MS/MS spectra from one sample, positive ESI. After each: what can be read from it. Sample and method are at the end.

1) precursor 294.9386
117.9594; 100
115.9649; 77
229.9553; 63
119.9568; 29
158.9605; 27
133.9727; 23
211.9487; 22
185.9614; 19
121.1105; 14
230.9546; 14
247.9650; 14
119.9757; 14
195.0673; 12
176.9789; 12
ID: Reads as inorganic or metal-containing ion. Confidence 0.65. RT = 15.0 min

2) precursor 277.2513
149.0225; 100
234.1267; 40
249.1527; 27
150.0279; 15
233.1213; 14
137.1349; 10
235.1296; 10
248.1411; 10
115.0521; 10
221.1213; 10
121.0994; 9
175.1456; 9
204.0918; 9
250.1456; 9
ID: Best ion formula, uncertain: C19H33O+. A better scan would help confirm this. Some main peaks are unassigned, so the spectrum may be mixed. RT = 12.0 min

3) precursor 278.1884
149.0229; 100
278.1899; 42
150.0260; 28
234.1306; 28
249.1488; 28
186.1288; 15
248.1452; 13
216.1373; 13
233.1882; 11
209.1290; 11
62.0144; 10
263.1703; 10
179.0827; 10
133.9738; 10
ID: Best ion formula, uncertain: C20H24N+. A better scan would help confirm this. Some main peaks are unassigned, so the spectrum may be mixed. RT = 12.7 min

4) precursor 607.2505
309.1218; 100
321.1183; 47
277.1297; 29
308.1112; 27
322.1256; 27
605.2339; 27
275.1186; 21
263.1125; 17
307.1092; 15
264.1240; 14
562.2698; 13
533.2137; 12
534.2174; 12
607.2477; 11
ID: Best ion formula, uncertain: C35H35N4O6+. A better scan would help confirm this. Confidence 0.72. RT = 13.2 min.
Annotated peaks: 263.1125 C12H15N4O3+; 264.1240 C17H16N2O+•; 275.1186 C18H15N2O+; 277.1297 C13H17N4O3+; 307.1092 C21H13N3+•; 308.1112 C15H18NO6+; 309.1218 C18H17N2O3+; 321.1183 C14H17N4O5+; 322.1256 C14H18N4O5+•; 607.2477 precursor

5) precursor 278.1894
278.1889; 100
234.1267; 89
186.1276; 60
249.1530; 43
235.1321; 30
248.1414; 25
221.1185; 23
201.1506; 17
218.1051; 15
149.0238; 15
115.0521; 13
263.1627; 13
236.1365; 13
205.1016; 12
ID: Ion formula C20H24N+; adduct and structure open. RT = 14.3 min

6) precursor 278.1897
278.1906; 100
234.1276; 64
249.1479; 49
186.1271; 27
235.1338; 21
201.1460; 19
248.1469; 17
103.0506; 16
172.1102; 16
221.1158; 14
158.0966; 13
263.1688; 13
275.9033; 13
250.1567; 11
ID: Ion formula C20H24N+; adduct and structure open. RT = 15.4 min

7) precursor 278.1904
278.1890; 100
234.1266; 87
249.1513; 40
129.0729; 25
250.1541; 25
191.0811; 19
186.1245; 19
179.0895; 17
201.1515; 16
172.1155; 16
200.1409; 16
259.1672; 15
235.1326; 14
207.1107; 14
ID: Ion formula C20H24N+; adduct and structure open. Some main peaks are unassigned, so the spectrum may be mixed. RT = 15.9 min

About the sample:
Listed for the study as a whole: Homo sapiens, Rattus norvegicus
Acquired on: maXis
Preparation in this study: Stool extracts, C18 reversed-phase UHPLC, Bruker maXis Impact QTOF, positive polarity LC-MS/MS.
Material: stool
Method: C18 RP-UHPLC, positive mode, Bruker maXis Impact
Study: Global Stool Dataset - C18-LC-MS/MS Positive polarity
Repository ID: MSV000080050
